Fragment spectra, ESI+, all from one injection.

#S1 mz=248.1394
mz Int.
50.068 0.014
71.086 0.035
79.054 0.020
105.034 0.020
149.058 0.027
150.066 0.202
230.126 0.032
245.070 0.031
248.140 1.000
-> [M+H]+ of C13H17N3O2; best candidate, uncertain: 3,N4-4-Oxo-(2E)-nonenal-cytosine, CCCCCC(=O)Cc1cnc2cc[nH]c(=O)n12. Confidence 0.52. Retention 176 s.
Possible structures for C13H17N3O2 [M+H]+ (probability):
  3,N4-4-Oxo-(2E)-nonenal-cytosine, CCCCCC(=O)Cc1cnc2cc[nH]c(=O)n12 0.52
  2-ethyl-N-(2-oxo-1,3-dihydrobenzimidazol-5-yl)butanamide, CCC(CC)C(=O)Nc1ccc2[nH]c(=O)[nH]c2c1 0.09
  N-(2-oxo-1,3-dihydrobenzimidazol-5-yl)hexanamide, CCCCCC(=O)Nc1ccc2[nH]c(=O)[nH]c2c1 0.07
  other 0.32
Peak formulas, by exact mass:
  71.086 C5H11+
  79.054 C6H7+
  105.034 C7H5O+
  149.058 C7H7N3O+•
  150.066 C7H8N3O+ loss of C6H10O
  248.140 precursor

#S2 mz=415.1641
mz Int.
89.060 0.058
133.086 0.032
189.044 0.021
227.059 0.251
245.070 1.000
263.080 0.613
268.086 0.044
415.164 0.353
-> Low-mass fragments fit 89.060 C4H9O2+. Formula candidates: C16H33O8P2+ (score 0.47, explains 94%); C21H29NaO5P+ (score 0.09, explains 94%). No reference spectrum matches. Retention 177 s.

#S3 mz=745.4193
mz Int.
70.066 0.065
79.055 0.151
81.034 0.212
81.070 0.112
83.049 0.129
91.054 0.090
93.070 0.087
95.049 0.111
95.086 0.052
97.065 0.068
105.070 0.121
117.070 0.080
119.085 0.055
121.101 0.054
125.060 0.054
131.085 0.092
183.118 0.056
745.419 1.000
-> Low-mass fragments fit 131.085 C10H11+, 125.060 C7H9O2+, 121.101 C9H13+, 119.085 C9H11+, 117.070 C9H9+, 105.070 C8H9+, 97.065 C6H9O+, 95.086 C7H11+, 95.049 C6H7O+, 93.070 C7H9+, 91.054 C7H7+, 83.049 C5H7O+, 81.070 C6H9+, 81.034 C5H5O+, 79.055 C6H7+, 70.066 C4H8N+. Often a marker: 91.054 (benzyl or tropylium), 70.066 (proline immonium); isomers are possible. Formula: undetermined. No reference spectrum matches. Retention 178 s.

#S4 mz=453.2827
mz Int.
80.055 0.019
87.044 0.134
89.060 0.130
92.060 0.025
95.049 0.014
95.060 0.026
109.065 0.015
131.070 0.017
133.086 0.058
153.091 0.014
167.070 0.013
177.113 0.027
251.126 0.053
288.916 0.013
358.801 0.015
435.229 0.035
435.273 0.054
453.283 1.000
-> Precursor loses H2O to 435.273. Low-mass fragments fit 153.091 C9H13O2+, 133.086 C6H13O3+, 131.070 C6H11O3+, 109.065 C7H9O+, 95.060 C5H7N2+, 95.049 C6H7O+, 89.060 C4H9O2+, 87.044 C4H7O2+. Often a marker: 133.086 (polyethylene glycol unit), 89.060 (polyethylene glycol unit); isomers are possible. Formula candidates: C23H42NaO7+ (score 0.40, explains 76%). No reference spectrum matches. Retention 180 s.

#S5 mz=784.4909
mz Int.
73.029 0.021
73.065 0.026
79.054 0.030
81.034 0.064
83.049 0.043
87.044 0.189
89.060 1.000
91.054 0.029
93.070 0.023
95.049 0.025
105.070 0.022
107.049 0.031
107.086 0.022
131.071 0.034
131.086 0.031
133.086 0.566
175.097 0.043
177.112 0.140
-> Likely HO-PEG17-OH, OCCOCCOCCOCCOCCOCCOCCOCCOCCOCCOCCOCCOCCOCCOCCOCCOCCO (C34H70O18, [M+NH4]+). Confidence 0.86. Retention 181 s.
Possible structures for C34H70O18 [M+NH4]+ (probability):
  HO-PEG17-OH, OCCOCCOCCOCCOCCOCCOCCOCCOCCOCCOCCOCCOCCOCCOCCOCCOCCO 0.86
  other 0.14
Peak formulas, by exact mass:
  81.034 C5H5O+
  83.049 C5H7O+
  87.044 C4H7O2+
  89.060 C4H9O2+ from *CCOCCO
  133.086 C6H13O3+ from *CCOCCOCCO
  175.097 C8H15O4+
  177.112 C8H17O4+ from *CCOCCOCCOCCO

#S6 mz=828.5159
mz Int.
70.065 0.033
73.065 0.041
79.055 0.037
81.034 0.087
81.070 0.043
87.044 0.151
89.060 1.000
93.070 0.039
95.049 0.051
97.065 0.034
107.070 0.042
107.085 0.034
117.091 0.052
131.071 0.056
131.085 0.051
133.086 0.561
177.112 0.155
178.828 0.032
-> [M+NH4]+ of C36H74O19; best candidate, uncertain: OCCOCCOCCOCCOCCOCCOCCOCCOCCOCCOCCOCCOCCOCCOCCOCCOCCOCCO. Confidence 0.68. Retention 183 s.
Possible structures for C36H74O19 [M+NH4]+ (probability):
  OCCOCCOCCOCCOCCOCCOCCOCCOCCOCCOCCOCCOCCOCCOCCOCCOCCOCCO 0.68
  other 0.32
Peak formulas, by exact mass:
  73.065 C4H9O+
  81.034 C5H5O+
  81.070 C6H9+
  87.044 C4H7O2+
  89.060 C4H9O2+
  95.049 C6H7O+
  107.070 C4H11O3+
  117.091 C6H13O2+
  131.071 C6H11O3+
  131.085 C10H11+
  133.086 C6H13O3+
  177.112 C8H17O4+

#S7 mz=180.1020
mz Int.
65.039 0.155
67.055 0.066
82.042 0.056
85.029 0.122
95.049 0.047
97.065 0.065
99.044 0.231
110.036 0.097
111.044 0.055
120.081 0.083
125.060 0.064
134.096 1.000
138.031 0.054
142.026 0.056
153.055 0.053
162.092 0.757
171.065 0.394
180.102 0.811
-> C10H14NO2+; most likely C10H13NO2 as [M+H]+. No structure assigned. Confidence 0.82. Retention 184 s.
Peak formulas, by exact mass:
  65.039 C5H5+
  67.055 C5H7+
  85.029 C4H5O2+ loss of C6H9N
  95.049 C6H7O+ loss of C4H7NO
  97.065 C6H9O+ loss of C4H5NO
  99.044 C5H7O2+ loss of C5H7N
  111.044 C6H7O2+ loss of C4H7N
  120.081 C8H10N+ loss of C2H4O2
  125.060 C7H9O2+ loss of C3H5N
  134.096 C9H12N+ loss of CH2O2
  162.092 C10H12NO+ loss of H2O
  180.102 precursor

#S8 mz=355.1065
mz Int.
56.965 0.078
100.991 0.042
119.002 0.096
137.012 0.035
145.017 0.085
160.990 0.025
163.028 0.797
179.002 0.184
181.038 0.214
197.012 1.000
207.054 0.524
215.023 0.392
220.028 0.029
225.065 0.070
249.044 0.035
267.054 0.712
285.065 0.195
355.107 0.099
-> Likely metal adduct ion. Confidence 0.88. Retention 184 s.

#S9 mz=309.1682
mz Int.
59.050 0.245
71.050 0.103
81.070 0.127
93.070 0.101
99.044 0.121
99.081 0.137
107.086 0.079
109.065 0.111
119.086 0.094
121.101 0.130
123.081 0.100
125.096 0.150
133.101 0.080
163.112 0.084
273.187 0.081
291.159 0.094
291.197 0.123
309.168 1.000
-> Best ion formula, uncertain: C17H25O5+. The call may need more than this one scan. Confidence 0.59. Retention 187 s.
Peak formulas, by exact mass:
  59.050 C3H7O+
  71.050 C4H7O+
  81.070 C6H9+
  93.070 C7H9+
  99.044 C5H7O2+
  99.081 C6H11O+
  107.086 C8H11+
  109.065 C7H9O+
  119.086 C9H11+
  121.101 C9H13+
  123.081 C8H11O+
  125.096 C8H13O+
  133.101 C10H13+
  163.112 C11H15O+
  291.159 C17H23O4+ loss of H2O
  309.168 precursor

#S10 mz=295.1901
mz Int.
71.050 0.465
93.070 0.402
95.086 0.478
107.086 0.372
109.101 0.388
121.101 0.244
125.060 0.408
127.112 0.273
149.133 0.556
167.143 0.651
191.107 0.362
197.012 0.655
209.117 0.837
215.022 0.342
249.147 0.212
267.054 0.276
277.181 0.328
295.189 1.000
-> C17H27O4+; most likely C17H26O4 as [M+H]+. No structure assigned. Confidence 0.72. Retention 191 s.
Peak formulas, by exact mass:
  71.050 C4H7O+
  93.070 C7H9+
  95.086 C7H11+
  107.086 C8H11+
  109.101 C8H13+
  121.101 C9H13+
  125.060 C7H9O2+
  127.112 C8H15O+
  149.133 C11H17+
  167.143 C11H19O+
  191.107 C12H15O2+
  209.117 C12H17O3+ loss of C5H10O
  295.189 precursor

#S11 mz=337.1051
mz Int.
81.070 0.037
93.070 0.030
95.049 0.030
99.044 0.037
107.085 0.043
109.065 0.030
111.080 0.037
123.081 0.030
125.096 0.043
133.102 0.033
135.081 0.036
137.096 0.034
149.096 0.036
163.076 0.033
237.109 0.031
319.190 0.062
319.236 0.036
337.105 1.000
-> Low-mass fragments fit 149.096 C10H13O+, 135.081 C9H11O+, 133.102 C10H13+, 123.081 C8H11O+, 111.080 C7H11O+, 109.065 C7H9O+, 107.085 C8H11+, 99.044 C5H7O2+, 95.049 C6H7O+, 93.070 C7H9+, 81.070 C6H9+. Formula: undetermined. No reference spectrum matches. Retention 195 s.

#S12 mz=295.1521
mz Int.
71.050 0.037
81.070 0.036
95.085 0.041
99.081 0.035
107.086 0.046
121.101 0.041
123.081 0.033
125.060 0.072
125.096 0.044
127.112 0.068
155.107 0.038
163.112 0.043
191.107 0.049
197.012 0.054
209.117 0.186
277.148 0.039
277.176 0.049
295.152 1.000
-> Best ion formula, uncertain: C14H24NaO5+. The call may need more than this one scan. Confidence 0.57. Retention 195 s.
Peak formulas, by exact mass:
  71.050 C4H7O+
  81.070 C6H9+
  95.085 C7H11+
  99.081 C6H11O+
  107.086 C8H11+
  121.101 C9H13+
  123.081 C8H11O+
  125.060 C7H9O2+
  125.096 C8H13O+
  127.112 C8H15O+
  155.107 C9H15O2+
  163.112 C11H15O+
  191.107 C12H15O2+
  209.117 C12H17O3+ loss of C2H7NaO2
  295.152 precursor

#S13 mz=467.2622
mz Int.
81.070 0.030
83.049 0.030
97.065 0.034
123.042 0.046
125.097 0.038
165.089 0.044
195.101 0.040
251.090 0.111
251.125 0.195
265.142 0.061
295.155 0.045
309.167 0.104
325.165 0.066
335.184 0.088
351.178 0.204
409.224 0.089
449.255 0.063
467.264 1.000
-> C23H40NaO8+; most likely C23H40O8 as [M+Na]+. No structure assigned. Confidence 0.86. Retention 199 s.
Peak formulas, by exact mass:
  81.070 C6H9+
  83.049 C5H7O+
  97.065 C6H9O+
  123.042 C5H8NaO2+
  125.097 C8H13O+
  165.089 C8H14NaO2+
  251.090 C11H16NaO5+
  251.125 C12H20NaO4+
  265.142 C13H22NaO4+
  295.155 C16H23O5+
  309.167 C15H26NaO5+
  325.165 C17H25O6+
  335.184 C17H28NaO5+
  351.178 C17H28NaO6+
  467.264 precursor

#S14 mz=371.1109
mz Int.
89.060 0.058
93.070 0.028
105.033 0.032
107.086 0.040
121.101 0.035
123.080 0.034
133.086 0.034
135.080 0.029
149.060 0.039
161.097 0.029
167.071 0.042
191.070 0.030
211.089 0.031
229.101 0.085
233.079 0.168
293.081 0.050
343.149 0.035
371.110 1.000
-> Best ion formula, uncertain: C18H20NaO7+. This scan alone may not settle the call. Confidence 0.74. Retention 200 s.
Peak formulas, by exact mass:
  89.060 C4H9O2+
  93.070 C7H9+
  105.033 C7H5O+
  107.086 C8H11+
  121.101 C9H13+
  123.080 C8H11O+
  133.086 C6H13O3+
  135.080 C9H11O+
  149.060 C9H9O2+
  161.097 C11H13O+
  167.071 C9H11O3+
  191.070 C11H11O3+
  233.079 C11H14NaO4+
  293.081 C18H13O4+ loss of H7NaO3
  371.110 precursor

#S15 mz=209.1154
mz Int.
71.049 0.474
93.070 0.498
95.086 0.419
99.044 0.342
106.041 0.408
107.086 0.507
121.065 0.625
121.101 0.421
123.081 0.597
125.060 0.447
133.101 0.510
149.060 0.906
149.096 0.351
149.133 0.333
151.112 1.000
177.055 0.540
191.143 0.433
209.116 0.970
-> Best ion formula, uncertain: C10H18NaO3+. The call may need more than this one scan. Confidence 0.73. Retention 200 s.
Peak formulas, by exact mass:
  71.049 C4H7O+
  93.070 C7H9+
  95.086 C7H11+
  99.044 C5H7O2+
  107.086 C8H11+
  121.065 C8H9O+ loss of C2H9NaO2
  121.101 C9H13+ loss of CH5NaO3
  123.081 C8H11O+ loss of C2H7NaO2
  125.060 C7H9O2+ loss of C3H9NaO
  133.101 C10H13+ loss of H5NaO3
  149.096 C10H13O+ loss of H5NaO2
  151.112 C10H15O+ loss of H3NaO2
  209.116 precursor

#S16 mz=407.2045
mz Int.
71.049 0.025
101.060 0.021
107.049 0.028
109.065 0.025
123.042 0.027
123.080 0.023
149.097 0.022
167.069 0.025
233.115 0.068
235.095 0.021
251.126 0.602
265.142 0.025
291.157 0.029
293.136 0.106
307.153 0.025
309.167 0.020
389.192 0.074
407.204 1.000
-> Best ion formula, uncertain: C20H32NaO7+. This scan alone may not settle the call. Confidence 0.67. Retention 202 s.
Peak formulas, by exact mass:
  71.049 C4H7O+
  107.049 C7H7O+
  109.065 C7H9O+
  123.042 C5H8NaO2+
  167.069 C7H12NaO3+
  233.115 C12H18NaO3+
  251.126 C12H20NaO4+
  265.142 C13H22NaO4+
  291.157 C15H24NaO4+
  293.136 C14H22NaO5+
  307.153 C15H24NaO5+
  407.204 precursor

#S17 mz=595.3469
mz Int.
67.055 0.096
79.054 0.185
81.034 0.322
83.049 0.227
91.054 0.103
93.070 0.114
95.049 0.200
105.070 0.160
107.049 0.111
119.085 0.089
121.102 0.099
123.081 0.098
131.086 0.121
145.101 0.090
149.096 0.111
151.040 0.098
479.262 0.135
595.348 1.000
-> Best ion formula, uncertain: C32H51O10+. This scan alone may not settle the call. Confidence 0.70. Retention 202 s.
Peak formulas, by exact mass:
  67.055 C5H7+
  79.054 C6H7+
  81.034 C5H5O+
  83.049 C5H7O+
  91.054 C7H7+
  93.070 C7H9+
  95.049 C6H7O+
  105.070 C8H9+
  107.049 C7H7O+
  119.085 C9H11+
  121.102 C9H13+
  123.081 C8H11O+
  131.086 C10H11+
  145.101 C11H13+
  149.096 C10H13O+
  151.040 C8H7O3+
  479.262 C26H39O8+
  595.348 precursor

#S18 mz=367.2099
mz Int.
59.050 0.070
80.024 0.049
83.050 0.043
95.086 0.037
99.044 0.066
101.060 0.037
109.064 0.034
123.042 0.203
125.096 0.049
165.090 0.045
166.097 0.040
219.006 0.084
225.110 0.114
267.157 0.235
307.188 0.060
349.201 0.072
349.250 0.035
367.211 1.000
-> Best ion formula, uncertain: C18H32NaO6+. This ion alone may not settle the call. Confidence 0.83. Retention 209 s.
Peak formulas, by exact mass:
  59.050 C3H7O+
  83.050 C5H7O+
  95.086 C7H11+
  99.044 C5H7O2+
  101.060 C5H9O2+
  109.064 C7H9O+
  123.042 C5H8NaO2+
  125.096 C8H13O+
  165.090 C10H13O2+
  225.110 C10H18NaO4+
  267.157 C13H24NaO4+
  307.188 C16H28NaO4+ loss of C2H4O2
  367.211 precursor

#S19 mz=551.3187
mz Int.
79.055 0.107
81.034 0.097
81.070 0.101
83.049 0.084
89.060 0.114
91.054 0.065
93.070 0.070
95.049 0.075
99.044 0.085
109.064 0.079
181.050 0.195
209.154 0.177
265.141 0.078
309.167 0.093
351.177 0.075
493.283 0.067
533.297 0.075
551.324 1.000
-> Low-mass fragments fit 99.044 C5H7O2+, 95.049 C6H7O+, 93.070 C7H9+, 91.054 C7H7+, 89.060 C4H9O2+, 83.049 C5H7O+, 81.070 C6H9+, 81.034 C5H5O+, 79.055 C6H7+. Often a marker: 91.054 (benzyl or tropylium), 89.060 (polyethylene glycol unit); isomers are possible. Formula candidates: C28H48NaO9+ (score 0.19, explains 87%). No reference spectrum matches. Retention 210 s.

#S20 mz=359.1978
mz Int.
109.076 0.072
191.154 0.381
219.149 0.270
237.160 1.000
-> Low-mass fragments fit 109.076 C6H9N2+. Formula candidates: C20H27N2O4+ (score 0.32, explains 97%). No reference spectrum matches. Retention 210 s.

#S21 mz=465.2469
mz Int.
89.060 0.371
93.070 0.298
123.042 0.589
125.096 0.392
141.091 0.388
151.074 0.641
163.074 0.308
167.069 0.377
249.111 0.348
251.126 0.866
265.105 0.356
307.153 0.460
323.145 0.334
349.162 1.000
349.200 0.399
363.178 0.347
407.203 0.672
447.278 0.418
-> Best ion formula, uncertain: C23H38NaO8+. Confidence 0.53. Retention 211 s.
Peak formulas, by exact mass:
  89.060 C4H9O2+
  93.070 C7H9+
  123.042 C5H8NaO2+
  125.096 C8H13O+
  141.091 C8H13O2+
  151.074 C7H12NaO2+
  163.074 C8H12NaO2+
  249.111 C12H18NaO4+
  251.126 C12H20NaO4+
  265.105 C12H18NaO5+
  349.162 C17H26NaO6+
  349.200 C18H30NaO5+
  363.178 C18H28NaO6+
  407.203 C20H32NaO7+ loss of C3H6O

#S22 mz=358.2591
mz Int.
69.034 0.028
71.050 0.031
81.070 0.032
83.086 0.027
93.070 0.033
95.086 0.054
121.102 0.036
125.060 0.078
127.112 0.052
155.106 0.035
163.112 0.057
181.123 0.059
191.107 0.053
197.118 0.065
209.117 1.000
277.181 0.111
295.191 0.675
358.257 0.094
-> Low-mass fragments fit 127.112 C8H15O+, 125.060 C7H9O2+, 95.086 C7H11+. Formula candidates: C19H36NO5+ (score 0.47, explains 77%). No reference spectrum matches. Retention 212 s.

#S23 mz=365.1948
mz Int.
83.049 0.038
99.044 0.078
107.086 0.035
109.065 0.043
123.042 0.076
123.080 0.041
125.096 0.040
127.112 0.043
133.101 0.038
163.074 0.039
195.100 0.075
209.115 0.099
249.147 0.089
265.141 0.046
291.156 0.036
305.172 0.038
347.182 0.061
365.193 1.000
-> Low-mass fragments fit 133.101 C10H13+, 127.112 C8H15O+, 125.096 C8H13O+, 123.080 C8H11O+, 109.065 C7H9O+, 107.086 C8H11+, 99.044 C5H7O2+, 83.049 C5H7O+. Formula: undetermined. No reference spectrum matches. Retention 214 s.

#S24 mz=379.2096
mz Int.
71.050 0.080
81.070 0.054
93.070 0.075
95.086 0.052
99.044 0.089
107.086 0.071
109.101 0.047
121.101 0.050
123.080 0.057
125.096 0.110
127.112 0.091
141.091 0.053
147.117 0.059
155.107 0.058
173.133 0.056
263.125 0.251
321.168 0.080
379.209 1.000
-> Best ion formula, uncertain: C19H32NaO6+. This ion alone may not settle the call. Confidence 0.80. Retention 216 s.
Peak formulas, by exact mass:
  71.050 C4H7O+
  81.070 C6H9+
  93.070 C7H9+
  95.086 C7H11+
  99.044 C5H7O2+
  107.086 C8H11+
  109.101 C8H13+
  121.101 C9H13+
  123.080 C8H11O+
  125.096 C8H13O+
  127.112 C8H15O+
  141.091 C8H13O2+
  147.117 C11H15+
  155.107 C9H15O2+
  173.133 C13H17+
  263.125 C13H20NaO4+
  321.168 C16H26NaO5+ loss of C3H6O
  379.209 precursor

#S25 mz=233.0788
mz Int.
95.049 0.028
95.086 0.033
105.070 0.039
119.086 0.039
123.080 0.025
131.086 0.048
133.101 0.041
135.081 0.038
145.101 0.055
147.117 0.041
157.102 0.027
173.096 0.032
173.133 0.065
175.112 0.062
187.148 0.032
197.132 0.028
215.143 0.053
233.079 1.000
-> Best ion formula, uncertain: C11H14NaO4+. Confidence 0.59. Retention 216 s.
Peak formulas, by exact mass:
  95.049 C6H7O+
  95.086 C7H11+
  105.070 C8H9+
  119.086 C9H11+
  123.080 C8H11O+
  131.086 C10H11+
  135.081 C9H11O+ loss of C2H3NaO3
  233.079 precursor

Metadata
Organism: Homo sapiens
MS platform: Q Exactive
Clinical group: Staphylococcus aureus device infection
Method: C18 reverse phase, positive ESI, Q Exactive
Extract: methanol-water (4:1)
Time: day 1
Treatment: bacteriophage therapy with antibiotics
Material: saliva swab
Study: Bacteriophage
